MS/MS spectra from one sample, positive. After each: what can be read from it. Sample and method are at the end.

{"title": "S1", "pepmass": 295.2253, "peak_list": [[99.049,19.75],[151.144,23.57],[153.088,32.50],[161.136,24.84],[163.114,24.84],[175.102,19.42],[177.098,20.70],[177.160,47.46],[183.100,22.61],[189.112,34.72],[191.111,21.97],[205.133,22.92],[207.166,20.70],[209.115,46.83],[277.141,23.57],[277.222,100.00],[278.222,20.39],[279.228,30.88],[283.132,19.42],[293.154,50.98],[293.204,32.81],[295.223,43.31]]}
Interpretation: Ion formula C18H31O3+; adduct and structure open. A better scan would help confirm this. Some main peaks are unassigned, so the spectrum may be mixed. Retention time: 279 s.

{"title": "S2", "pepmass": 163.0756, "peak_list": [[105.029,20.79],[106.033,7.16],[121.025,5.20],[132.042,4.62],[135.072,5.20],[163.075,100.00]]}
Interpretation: Ion formula C10H11O2+; adduct and structure open. A better scan would help confirm this. Retention time: 281 s.

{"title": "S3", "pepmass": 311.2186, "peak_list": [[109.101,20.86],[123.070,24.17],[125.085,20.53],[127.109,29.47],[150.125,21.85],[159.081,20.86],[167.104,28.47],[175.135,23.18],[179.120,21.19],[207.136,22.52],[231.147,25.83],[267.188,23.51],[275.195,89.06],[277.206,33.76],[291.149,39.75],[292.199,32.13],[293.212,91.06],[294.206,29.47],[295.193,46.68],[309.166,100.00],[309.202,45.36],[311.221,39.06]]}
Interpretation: Tentative composition C18H31O4+. A better scan would help confirm this. Some main peaks are unassigned, so the spectrum may be mixed. Retention time: 279 s.

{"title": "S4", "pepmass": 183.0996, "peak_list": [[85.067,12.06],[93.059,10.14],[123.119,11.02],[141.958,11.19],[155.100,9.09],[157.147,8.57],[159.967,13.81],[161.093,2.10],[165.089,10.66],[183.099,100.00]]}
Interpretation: Tentative composition C10H15O3+. A better scan would help confirm this. Retention time: 280 s.

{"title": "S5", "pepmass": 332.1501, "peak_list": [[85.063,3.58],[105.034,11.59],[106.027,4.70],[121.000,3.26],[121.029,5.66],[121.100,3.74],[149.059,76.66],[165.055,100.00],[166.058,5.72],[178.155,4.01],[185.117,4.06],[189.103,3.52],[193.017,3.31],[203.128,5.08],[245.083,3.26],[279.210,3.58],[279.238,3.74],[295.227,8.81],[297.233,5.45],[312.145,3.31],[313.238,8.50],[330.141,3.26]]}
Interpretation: Tentative composition C18H22NO5+. Retention time: 280 s.
Peak formulas, by exact mass: 105.034 C7H5O+; 121.029 C7H5O2+; 149.059 C9H9O2+; 165.055 C9H9O3+; 185.117 C10H17O3+

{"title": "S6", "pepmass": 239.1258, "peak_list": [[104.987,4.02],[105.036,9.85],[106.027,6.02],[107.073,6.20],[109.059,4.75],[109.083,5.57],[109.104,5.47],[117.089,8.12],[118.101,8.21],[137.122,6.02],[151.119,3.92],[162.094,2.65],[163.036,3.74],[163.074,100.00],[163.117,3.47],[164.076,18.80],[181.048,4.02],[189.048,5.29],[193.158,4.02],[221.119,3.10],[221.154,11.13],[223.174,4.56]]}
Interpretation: Likely formula C13H18O4 ([M+H]+, ion C13H19O4+). Likely class: Benzene and substituted derivatives. A better scan would help confirm this. Retention time: 280 s.
Peak formulas, by exact mass: 117.089 C6H13O2+; 163.074 C10H11O2+ loss of C3H8O2; 181.048 C9H9O4+ loss of C4H10
Candidates for C13H18O4 [M+H]+, with the chance of each: 1-(2-hydroxypropoxy)propan-2-yl benzoate, CC(O)COCC(C)OC(=O)c1ccccc1 17%; 1-(1-hydroxypropan-2-yloxy)propan-2-yl benzoate, CC(CO)OCC(C)OC(=O)c1ccccc1 8%; 2-(2-hydroxypropoxy)propyl benzoate, CC(O)COC(C)COC(=O)c1ccccc1 8%; 3-(3-hydroxypropoxy)propyl benzoate, O=C(OCCCOCCCO)c1ccccc1 5%; 2-(1-hydroxypropan-2-yloxy)propyl benzoate, CC(CO)OC(C)COC(=O)c1ccccc1 4%; not listed 58%

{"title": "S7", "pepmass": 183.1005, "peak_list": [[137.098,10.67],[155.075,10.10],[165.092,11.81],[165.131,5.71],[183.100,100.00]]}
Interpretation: Likely formula C10H14O3 ([M+H]+, ion C10H15O3+). Retention time: 279 s.
Peak formulas, by exact mass: 137.098 C9H13O+ loss of CH2O2; 165.092 C10H13O2+ loss of H2O; 183.100 C10H15O3+ precursor
Candidates for C10H14O3 [M+H]+, with the chance of each: schizonepetin, CC1=C2CCC(C)CC2(O)OC1=O 9%; 3a-hydroxy-7a-methyl-3,5,6,7-tetrahydro-2H-indene-1,4-dione, CC12CCCC(=O)C1(O)CCC2=O 5%; CC1=C2C(=O)CC(C)CC2(O)CO1 4%; not listed 82%

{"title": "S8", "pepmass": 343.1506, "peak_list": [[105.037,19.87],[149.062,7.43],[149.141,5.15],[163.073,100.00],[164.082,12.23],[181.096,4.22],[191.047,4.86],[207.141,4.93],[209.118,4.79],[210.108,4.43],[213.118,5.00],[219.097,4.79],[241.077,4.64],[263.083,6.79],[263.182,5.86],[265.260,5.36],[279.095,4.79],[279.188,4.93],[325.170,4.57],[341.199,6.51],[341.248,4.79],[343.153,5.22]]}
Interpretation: Tentative composition C20H23O5+. Some main peaks are unassigned, so the spectrum may be mixed. Retention time: 281 s.

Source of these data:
Source given for the study: environmental samples
Mass spectrometer: maXis
Study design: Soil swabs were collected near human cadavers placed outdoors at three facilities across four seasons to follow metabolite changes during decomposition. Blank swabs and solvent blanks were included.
This injection: setting: temperate forest facility; treatment: cadaver decomposition; method: reverse phase C18, positive ESI, maXis II; material: soil swab near human cadaver
Study: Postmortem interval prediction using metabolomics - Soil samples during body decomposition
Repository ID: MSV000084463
